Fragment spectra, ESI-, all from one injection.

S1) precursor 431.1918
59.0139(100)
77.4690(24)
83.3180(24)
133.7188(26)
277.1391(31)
Ion formula probably C20H31O10-. This scan alone may not settle the call. Some main peaks are unassigned, so the spectrum may be mixed. The spectrum may be mixed. Retention time: 1206 s. Energy setting: 30.

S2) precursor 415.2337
59.0139(100) <C2H3O2->
87.0089(23) <C3H3O3->
95.0515(24)
139.0759(25) <C8H11O2->
143.1173(26)
344.8665(23)
Ion formula probably C21H35O8-. This scan alone may not settle the call. The spectrum may be mixed. Retention time: 1206 s. Energy setting: 30.

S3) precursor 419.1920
57.0348(23) <C3H5O->
59.0138(100) <C2H3O2->
60.4155(22)
Ion formula probably C19H31O10-. The spectrum may be mixed. Retention time: 1206 s. Energy setting: 30.

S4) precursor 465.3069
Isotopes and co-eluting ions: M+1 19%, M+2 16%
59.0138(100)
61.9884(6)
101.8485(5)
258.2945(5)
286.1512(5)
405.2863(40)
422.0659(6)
Formula candidates: C24H41N4O5- 0.08. Mass differences fit C2H4O2 to 405.2863. Retention time: 1206 s. Energy setting: 30.

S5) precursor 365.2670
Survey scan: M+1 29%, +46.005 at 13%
59.0140(11) <C2H3O2->
116.4959(8)
233.5420(10)
262.3335(9)
283.2641(100) <C18H35O2->
289.5094(9)
365.2685(17) <precursor>
Ion formula probably C20H38NaO4-. This ion alone may not settle the call. Retention time: 1206 s. Energy setting: 30.

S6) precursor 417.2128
59.0138(100) <C2H3O2->
111.5543(9)
126.2865(7)
152.8088(9)
362.6598(8)
Ion formula C20H33O9-; adduct and structure open. This scan alone may not settle the call. The spectrum may be mixed. Retention time: 1207 s. Energy setting: 30.

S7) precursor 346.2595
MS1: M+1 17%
59.0138(100) <C2H3O2->
67.4515(10)
81.5456(10)
86.1011(10)
127.2820(9)
Ion formula C18H36NO5-; adduct and structure open. This scan alone may not settle the call. Retention time: 1207 s. Energy setting: 30.

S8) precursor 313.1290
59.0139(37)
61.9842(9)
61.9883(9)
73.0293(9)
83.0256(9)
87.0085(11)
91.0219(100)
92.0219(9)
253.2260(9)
Ion formula C15H21O7-; adduct and structure open. This ion alone may not settle the call. Some main peaks are unassigned, so the spectrum may be mixed. The spectrum may be mixed. Retention time: 1207 s. Energy setting: 30.

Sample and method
Organism or sample type: Caenorhabditis elegans
Mass spectrometer: Thermo Orbitrap ID-X Tribrid
Preparation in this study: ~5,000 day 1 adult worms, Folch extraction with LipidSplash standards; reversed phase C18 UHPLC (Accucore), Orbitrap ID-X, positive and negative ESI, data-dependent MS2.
Run details: genotype: osm-8(dr170) ptr-23(dr180) double mutant; material: whole worms (day 1 adults); medium: NGM plates with OP50, 51 mM NaCl; method: negative mode lipidomics, C18; time: day 1 adult
Title: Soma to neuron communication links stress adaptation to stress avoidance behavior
